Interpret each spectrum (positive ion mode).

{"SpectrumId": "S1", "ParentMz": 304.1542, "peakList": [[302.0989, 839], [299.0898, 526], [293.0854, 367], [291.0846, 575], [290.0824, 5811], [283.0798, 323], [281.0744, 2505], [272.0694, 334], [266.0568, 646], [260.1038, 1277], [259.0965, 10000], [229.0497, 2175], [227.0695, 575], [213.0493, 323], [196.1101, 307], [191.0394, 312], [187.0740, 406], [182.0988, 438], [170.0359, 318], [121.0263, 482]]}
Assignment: Ion formula probably C17H22NO4+. (p = 0.73). It comes off at 5.8 min.
Fragment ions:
  259.0965 C15H15O4+ loss of C2H7N
  227.0695 C14H11O3+ loss of C3H11NO
  187.0740 C12H11O2+

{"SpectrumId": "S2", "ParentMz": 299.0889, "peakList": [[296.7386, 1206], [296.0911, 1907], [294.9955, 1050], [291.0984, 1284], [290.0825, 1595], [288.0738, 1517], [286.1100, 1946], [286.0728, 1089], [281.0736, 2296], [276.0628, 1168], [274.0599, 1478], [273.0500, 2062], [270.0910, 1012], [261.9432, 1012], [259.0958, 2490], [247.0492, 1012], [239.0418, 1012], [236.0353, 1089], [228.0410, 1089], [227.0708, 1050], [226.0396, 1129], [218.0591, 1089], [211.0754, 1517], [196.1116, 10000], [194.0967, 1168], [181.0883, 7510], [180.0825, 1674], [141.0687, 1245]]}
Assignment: Ion formula probably C15H16NaO5+. This scan alone may not settle the call. Much of the strong signal is not assigned to this ion. It comes off at 5.8 min.

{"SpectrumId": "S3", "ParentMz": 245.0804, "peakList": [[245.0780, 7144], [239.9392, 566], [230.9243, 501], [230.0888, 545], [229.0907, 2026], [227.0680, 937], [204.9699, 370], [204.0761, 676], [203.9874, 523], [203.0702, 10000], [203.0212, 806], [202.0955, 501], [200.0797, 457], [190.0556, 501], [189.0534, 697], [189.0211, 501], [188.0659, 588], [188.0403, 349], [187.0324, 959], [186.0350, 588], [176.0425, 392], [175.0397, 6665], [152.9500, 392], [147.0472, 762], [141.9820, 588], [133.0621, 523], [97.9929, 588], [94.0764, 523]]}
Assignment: Ion formula C14H13O4+; adduct and structure open. This scan alone may not settle the call. (p = 0.97). It comes off at 5.9 min.
Structure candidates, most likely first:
  Apiumetin, C=C(C)C1Cc2cc3ccc(=O)oc3c(O)c2O1 as [M+H]+ (0.12)
  C=C(C)C1Cc2c(c(O)cc3ccc(=O)oc23)O1 as [M+H]+ (0.08)
  Norbraylin, CC1(C)C=Cc2c(c(O)cc3ccc(=O)oc23)O1 as [M+H]+ (0.06)
  Khellactone, CC1(C)Oc2ccc3ccc(=O)oc3c2C(O)C1O as [M+H-H2O]+ (0.06)
  something else (0.68)
Fragment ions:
  245.0780 precursor
  227.0680 C14H11O3+ loss of H2O
  203.0702 C12H11O3+ loss of C2H2O
  189.0534 C11H9O3+ loss of C3H4O
  175.0397 C10H7O3+ loss of C4H6O

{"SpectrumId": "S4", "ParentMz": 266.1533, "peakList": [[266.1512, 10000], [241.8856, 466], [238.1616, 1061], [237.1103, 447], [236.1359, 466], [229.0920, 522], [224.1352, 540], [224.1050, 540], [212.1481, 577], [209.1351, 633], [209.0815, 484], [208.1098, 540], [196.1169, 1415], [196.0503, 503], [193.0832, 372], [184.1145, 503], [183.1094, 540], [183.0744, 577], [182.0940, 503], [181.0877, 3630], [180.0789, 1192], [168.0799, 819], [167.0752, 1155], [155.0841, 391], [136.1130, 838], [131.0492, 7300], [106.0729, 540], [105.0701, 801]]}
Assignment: C18H20NO+; most likely C18H19NO as [M+H]+. No structure assigned. (p = 0.76). It comes off at 5.9 min.
Structure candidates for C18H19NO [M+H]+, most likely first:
  N-methyl-3-phenyl-N-(2-phenylethyl)prop-2-enamide, CN(CCc1ccccc1)C(=O)C=Cc1ccccc1 (0.13)
  3-phenyl-N-(4-propan-2-ylphenyl)prop-2-enamide, CC(C)c1ccc(NC(=O)C=Cc2ccccc2)cc1 (0.13)
  3-Acetyl-9-butylcarbazole, CCCCn1c2ccccc2c2cc(C(C)=O)ccc21 (0.12)
  something else (0.62)
Fragment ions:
  266.1512 precursor
  224.1050 C15H14NO+ loss of C3H6
  208.1098 C15H14N+ loss of C3H6O
  180.0789 C13H10N+ loss of C5H10O
  168.0799 C12H10N+ loss of C6H10O
  155.0841 C12H11+
  136.1130 C9H14N+
  131.0492 C9H7O+
  105.0701 C8H9+

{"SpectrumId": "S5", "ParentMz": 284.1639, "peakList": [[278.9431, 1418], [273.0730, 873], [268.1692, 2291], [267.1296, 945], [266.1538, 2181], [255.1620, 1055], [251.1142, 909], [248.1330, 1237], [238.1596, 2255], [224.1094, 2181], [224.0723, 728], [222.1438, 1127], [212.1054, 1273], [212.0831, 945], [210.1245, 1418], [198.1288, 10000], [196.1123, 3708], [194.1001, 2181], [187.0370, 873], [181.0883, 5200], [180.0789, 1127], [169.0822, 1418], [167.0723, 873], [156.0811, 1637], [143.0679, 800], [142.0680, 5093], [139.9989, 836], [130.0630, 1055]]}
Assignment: C18H22NO2+; most likely C18H21NO2 as [M+H]+. No structure assigned. (p = 0.78). It comes off at 5.9 min.
Fragment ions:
  266.1538 C18H20NO+ loss of H2O
  238.1596 C17H20N+ loss of CH2O2
  212.1054 C14H14NO+ loss of C4H8O
  198.1288 C14H16N+ loss of C4H6O2
  196.1123 C14H14N+ loss of C4H8O2
  180.0789 C13H10N+
  156.0811 C11H10N+

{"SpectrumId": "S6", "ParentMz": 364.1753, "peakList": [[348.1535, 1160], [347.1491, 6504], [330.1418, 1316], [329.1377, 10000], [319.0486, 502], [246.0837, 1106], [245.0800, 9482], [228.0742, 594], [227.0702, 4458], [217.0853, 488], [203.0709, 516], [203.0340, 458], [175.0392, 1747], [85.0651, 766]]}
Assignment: Tentatively CC(C)CC(=O)OC1C(O)c2c(ccc3ccc(=O)oc23)OC1(C)C or a related isomer (C19H22O6, [M+NH4]+). Likely class: Coumarins and derivatives. (p = 0.51). It comes off at 5.9 min.
Structure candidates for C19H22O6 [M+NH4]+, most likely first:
  CC(C)CC(=O)OC1C(O)c2c(ccc3ccc(=O)oc23)OC1(C)C (0.34)
  CC(C)CC(=O)OC1c2c(ccc3ccc(=O)oc23)OC(C)(C)C1O (0.08)
  CCC(C)C(=O)OC1C(O)c2c(ccc3ccc(=O)oc23)OC1(C)C (0.06)
  CCC(C)C(=O)OC1c2c(ccc3ccc(=O)oc23)OC(C)(C)C1O (0.03)
  something else (0.49)
Fragment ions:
  347.1491 C19H23O6+ loss of NH3
  329.1377 C19H21O5+ loss of H2O + NH3
  245.0800 C14H13O4+
  217.0853 C13H13O3+
  203.0709 C12H11O3+
  203.0340 C11H7O4+
  175.0392 C10H7O3+
  85.0651 C5H9O+

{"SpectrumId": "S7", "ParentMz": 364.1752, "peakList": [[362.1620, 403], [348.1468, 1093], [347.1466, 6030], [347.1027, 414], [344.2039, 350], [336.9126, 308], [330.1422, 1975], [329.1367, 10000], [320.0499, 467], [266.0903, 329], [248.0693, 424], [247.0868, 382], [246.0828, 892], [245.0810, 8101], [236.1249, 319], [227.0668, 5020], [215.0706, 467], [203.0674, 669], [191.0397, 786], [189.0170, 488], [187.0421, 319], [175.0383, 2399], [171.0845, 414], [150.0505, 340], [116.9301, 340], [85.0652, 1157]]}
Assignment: Tentatively CC(C)CC(=O)OC1C(O)c2c(ccc3ccc(=O)oc23)OC1(C)C or a related isomer (C19H22O6, [M+NH4]+). (p = 0.50). It comes off at 5.9 min.
Structure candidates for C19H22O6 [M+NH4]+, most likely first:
  CC(C)CC(=O)OC1C(O)c2c(ccc3ccc(=O)oc23)OC1(C)C (0.34)
  CC(C)CC(=O)OC1c2c(ccc3ccc(=O)oc23)OC(C)(C)C1O (0.08)
  CCC(C)C(=O)OC1C(O)c2c(ccc3ccc(=O)oc23)OC1(C)C (0.06)
  CCC(C)C(=O)OC1c2c(ccc3ccc(=O)oc23)OC(C)(C)C1O (0.03)
  something else (0.49)
Fragment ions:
  347.1466 C19H23O6+ loss of NH3
  329.1367 C19H21O5+ loss of H2O + NH3
  248.0693 C16H10NO2+
  245.0810 C14H13O4+
  215.0706 C13H11O3+
  175.0383 C10H7O3+
  85.0652 C5H9O+

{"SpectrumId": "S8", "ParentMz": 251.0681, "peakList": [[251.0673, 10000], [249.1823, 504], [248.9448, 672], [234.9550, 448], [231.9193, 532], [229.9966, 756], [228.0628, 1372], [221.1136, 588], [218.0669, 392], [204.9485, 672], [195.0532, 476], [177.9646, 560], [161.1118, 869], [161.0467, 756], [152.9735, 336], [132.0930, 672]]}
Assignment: Ion formula C14H12NaO3+; adduct and structure open. This ion alone may not settle the call. It comes off at 6.0 min.

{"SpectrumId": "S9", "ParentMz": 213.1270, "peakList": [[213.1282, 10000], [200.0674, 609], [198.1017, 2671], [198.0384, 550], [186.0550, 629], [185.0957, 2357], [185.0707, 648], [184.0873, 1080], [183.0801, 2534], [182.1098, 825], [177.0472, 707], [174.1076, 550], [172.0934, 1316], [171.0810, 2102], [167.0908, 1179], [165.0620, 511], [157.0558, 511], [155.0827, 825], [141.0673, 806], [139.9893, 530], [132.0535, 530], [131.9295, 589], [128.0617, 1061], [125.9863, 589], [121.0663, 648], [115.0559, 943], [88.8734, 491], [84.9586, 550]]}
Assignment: Ion formula probably C15H17O+. It comes off at 6.0 min.

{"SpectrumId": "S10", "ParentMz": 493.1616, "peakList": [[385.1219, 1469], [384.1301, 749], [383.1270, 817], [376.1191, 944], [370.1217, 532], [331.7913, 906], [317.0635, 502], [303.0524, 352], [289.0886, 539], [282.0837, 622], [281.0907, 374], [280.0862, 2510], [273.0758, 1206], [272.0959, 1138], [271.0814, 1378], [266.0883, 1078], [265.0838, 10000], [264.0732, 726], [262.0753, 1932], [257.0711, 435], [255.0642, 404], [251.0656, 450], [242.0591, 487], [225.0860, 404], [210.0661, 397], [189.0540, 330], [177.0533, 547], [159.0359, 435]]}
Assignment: C29H26NaO6+; most likely C29H26O6 as [M+Na]+. No structure assigned. This scan alone may not settle the call. (p = 0.77). It comes off at 6.0 min.
Fragment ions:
  273.0758 C15H13O5+
  251.0656 C14H12NaO3+
  225.0860 C13H14NaO2+
  177.0533 C10H9O3+

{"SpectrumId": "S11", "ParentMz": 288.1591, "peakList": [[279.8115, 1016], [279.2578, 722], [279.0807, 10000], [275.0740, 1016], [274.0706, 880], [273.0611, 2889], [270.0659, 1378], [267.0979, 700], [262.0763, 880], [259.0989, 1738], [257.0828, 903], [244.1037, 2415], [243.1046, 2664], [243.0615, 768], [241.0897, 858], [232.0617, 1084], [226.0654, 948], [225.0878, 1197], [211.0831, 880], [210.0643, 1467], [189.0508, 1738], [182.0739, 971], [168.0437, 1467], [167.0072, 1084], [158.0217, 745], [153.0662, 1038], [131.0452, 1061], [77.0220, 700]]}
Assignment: Ion formula probably C17H22NO3+. Much of the strong signal is not assigned to this ion. It comes off at 6.1 min.

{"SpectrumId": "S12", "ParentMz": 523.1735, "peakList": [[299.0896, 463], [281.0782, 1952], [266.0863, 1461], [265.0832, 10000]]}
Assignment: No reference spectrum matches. Formula candidates: C20H31N2O14+ 0.09. It comes off at 6.1 min.

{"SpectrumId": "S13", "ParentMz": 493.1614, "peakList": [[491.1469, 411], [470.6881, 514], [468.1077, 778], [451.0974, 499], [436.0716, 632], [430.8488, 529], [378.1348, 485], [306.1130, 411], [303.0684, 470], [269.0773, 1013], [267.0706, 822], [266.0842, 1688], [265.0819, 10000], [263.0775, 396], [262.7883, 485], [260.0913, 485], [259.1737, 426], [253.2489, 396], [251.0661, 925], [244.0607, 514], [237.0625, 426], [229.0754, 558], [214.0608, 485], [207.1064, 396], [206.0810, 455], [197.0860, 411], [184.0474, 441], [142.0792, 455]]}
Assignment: C29H26NaO6+; most likely C29H26O6 as [M+Na]+. No structure assigned. This scan alone may not settle the call. (p = 0.77). It comes off at 6.2 min.
Fragment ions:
  269.0773 C14H14NaO4+
  265.0819 C15H14NaO3+
  251.0661 C14H12NaO3+

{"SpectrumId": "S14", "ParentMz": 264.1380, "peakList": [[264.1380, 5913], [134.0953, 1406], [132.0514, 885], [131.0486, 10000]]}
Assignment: C18H18NO+; most likely C18H17NO as [M+H]+. No structure assigned. (p = 0.88). It comes off at 6.3 min.
Structure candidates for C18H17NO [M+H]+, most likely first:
  N-methyl-3-phenyl-N-[(Z)-2-phenylethenyl]prop-2-enamide, CN(C=Cc1ccccc1)C(=O)C=Cc1ccccc1 (0.49)
  something else (0.51)
Fragment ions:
  264.1380 precursor
  134.0953 C9H12N+
  131.0486 C9H7O+

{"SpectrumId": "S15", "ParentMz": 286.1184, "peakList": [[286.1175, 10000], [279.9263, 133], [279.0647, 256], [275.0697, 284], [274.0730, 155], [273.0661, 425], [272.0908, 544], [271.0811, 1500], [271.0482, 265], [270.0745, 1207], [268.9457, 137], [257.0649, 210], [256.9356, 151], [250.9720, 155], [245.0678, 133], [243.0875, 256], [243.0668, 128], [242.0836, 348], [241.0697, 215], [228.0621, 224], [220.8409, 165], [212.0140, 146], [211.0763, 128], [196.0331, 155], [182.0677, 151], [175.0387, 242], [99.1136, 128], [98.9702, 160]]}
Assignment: Ion formula C18H17NNaO+; adduct and structure open. This ion alone may not settle the call. It comes off at 6.3 min.

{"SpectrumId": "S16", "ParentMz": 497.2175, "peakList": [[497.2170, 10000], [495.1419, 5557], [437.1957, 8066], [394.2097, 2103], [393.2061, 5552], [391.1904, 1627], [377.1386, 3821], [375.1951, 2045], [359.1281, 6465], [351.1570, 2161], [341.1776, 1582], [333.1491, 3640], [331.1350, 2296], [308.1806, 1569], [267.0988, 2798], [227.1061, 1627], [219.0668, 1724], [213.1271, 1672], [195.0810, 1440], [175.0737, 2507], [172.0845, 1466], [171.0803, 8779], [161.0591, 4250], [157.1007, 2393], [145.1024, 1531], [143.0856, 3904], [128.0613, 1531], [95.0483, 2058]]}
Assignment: Ion formula probably C28H33O8+. (p = 0.87). It comes off at 6.3 min.
Fragment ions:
  497.2170 precursor
  437.1957 C26H29O6+ loss of C2H4O2
  393.2061 C25H29O4+
  391.1904 C25H27O4+
  377.1386 C23H21O5+
  375.1951 C25H27O3+
  351.1570 C22H23O4+
  333.1491 C22H21O3+
  331.1350 C15H23O8+
  267.0988 C17H15O3+
  227.1061 C15H15O2+
  213.1271 C15H17O+
  195.0810 C14H11O+
  175.0737 C11H11O2+
  171.0803 C12H11O+
  161.0591 C10H9O2+
  157.1007 C12H13+
  143.0856 C11H11+
  95.0483 C6H7O+

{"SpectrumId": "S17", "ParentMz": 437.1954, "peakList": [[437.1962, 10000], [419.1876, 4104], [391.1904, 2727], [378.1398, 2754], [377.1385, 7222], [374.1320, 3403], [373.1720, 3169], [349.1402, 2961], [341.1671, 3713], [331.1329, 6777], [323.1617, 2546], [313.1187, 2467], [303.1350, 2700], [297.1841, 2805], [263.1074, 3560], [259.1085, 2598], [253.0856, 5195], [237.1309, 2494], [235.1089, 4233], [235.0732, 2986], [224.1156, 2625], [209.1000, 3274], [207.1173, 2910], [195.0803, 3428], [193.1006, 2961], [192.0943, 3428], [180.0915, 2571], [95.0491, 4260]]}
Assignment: Ion formula probably C26H29O6+. (p = 0.59). It comes off at 6.3 min.
Fragment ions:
  437.1962 precursor
  419.1876 C26H27O5+ loss of H2O
  391.1904 C25H27O4+ loss of CH2O2
  377.1385 C23H21O5+ loss of C3H8O
  349.1402 C22H21O4+ loss of C4H8O2
  331.1329 C22H19O3+
  323.1617 C21H23O3+
  303.1350 C21H19O2+
  297.1841 C20H25O2+
  263.1074 C18H15O2+
  253.0856 C16H13O3+
  237.1309 C10H21O6+
  235.1089 C17H15O+
  235.0732 C16H11O2+
  209.1000 C8H17O6+
  207.1173 C16H15+
  195.0803 C14H11O+
  193.1006 C15H13+
  95.0491 C6H7O+

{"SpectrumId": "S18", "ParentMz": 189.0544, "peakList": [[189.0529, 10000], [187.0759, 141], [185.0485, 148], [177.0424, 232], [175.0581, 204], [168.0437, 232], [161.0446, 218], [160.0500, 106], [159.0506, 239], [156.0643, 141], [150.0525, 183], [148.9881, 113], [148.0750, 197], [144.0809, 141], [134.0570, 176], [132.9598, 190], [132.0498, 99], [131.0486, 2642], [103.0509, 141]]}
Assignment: Ion formula probably C11H9O3+. May be an in-source fragment. (p = 0.68). It comes off at 6.3 min.
Fragment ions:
  189.0529 precursor
  131.0486 C9H7O+ loss of C2H2O2

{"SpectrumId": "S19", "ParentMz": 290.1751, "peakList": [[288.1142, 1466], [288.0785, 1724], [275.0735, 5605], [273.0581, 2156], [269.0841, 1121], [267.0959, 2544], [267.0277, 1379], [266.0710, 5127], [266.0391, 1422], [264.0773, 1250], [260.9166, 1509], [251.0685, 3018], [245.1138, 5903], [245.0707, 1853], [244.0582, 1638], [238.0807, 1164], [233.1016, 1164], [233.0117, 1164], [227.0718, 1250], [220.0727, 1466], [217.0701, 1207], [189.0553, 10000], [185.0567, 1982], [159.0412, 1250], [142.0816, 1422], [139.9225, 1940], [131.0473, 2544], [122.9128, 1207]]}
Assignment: Ion formula probably C17H24NO3+. Much of the strong signal is not assigned to this ion. It comes off at 6.3 min.

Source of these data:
Organism or sample type: Citrus sinensis
Mass spectrometer: maXis 4G
Preparation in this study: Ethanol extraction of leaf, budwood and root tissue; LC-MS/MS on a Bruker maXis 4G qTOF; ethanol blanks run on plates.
Sample metadata: material: Roots; extract: ethanol; health: Survivor; disease rating: 2; setting: orchard grove; genotype: rootstock 897 (Cleo x Flying Dragon Trifoliate); strain: Ruby Red scion
Dataset: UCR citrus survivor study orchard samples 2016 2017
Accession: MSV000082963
